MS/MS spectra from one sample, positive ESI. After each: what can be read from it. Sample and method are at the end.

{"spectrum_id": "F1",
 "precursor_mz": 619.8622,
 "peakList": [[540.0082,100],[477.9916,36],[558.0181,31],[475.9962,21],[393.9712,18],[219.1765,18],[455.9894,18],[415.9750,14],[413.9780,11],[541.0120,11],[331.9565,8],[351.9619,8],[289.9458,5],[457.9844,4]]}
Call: Reads as inorganic or metal-containing ion. tR 650 s.

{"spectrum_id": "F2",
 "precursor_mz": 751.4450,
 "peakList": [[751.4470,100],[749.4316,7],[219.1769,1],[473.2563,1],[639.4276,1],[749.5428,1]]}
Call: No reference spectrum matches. Ranked ion formulas (unconfirmed): C44H63O10+, score 0.10. tR 484 s.

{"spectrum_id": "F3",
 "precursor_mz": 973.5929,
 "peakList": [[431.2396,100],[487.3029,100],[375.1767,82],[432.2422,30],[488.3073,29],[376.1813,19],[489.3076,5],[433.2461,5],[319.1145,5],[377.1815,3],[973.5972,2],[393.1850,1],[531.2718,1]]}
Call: Likely formula C29H43O4P ([2M+H]+, ion C58H87O8P2+). Another ion of the same compound would help confirm this. tR 454 s.

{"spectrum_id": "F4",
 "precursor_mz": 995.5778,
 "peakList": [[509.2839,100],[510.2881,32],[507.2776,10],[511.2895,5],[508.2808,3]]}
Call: Ion formula probably C58H86NaO8P2+. Another ion of the same compound would help confirm this. tR 456 s.

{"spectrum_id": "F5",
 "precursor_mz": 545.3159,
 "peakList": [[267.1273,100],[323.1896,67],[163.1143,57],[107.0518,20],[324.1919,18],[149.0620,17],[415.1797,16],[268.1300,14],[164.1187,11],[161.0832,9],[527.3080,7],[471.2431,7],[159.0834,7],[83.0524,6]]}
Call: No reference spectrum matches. Ranked ion formulas (unconfirmed): C29H45N4O4S+, score 0.10. tR 488 s.

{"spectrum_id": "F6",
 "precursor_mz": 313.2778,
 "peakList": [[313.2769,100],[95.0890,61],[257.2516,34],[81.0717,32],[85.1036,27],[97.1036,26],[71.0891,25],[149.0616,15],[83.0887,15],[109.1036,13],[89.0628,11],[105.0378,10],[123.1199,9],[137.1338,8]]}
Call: Ion formula C19H37O3+; adduct and structure open. A better scan would help confirm this. Much of the strong signal is not assigned to this ion. tR 473 s.

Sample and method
MS platform: maXis
Study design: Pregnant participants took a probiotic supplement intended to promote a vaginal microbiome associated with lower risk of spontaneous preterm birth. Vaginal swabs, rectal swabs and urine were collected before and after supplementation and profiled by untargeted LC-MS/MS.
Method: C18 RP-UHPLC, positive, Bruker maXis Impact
Run type: blank
Study: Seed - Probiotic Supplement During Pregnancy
